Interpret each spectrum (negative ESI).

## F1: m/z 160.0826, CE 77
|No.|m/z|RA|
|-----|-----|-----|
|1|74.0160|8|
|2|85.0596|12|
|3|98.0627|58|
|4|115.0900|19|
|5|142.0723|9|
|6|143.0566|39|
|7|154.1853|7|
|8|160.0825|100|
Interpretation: Mass differences fit NH3 to 143.0566, H2O to 142.0723. Retention 656 s.

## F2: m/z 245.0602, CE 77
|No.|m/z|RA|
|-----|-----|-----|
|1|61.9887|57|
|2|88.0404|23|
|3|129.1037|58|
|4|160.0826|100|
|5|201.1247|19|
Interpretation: Unassigned. The spectrum may be mixed. Retention 656 s.

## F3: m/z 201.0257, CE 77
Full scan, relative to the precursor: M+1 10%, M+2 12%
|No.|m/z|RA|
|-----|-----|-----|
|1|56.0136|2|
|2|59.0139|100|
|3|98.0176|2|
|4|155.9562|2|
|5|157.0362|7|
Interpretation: Tentative formulas, best first: C5H13O4S2- (score 0.17, explains 67%). Retention 657 s.

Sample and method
Organism or sample type: Escherichia coli
Mass spectrometer: Thermo Orbitrap Exploris 240
Sample metadata: strain: clinical isolate; material: bacterial cell pellet; time: 0 h; dose: 4x MIC
Project: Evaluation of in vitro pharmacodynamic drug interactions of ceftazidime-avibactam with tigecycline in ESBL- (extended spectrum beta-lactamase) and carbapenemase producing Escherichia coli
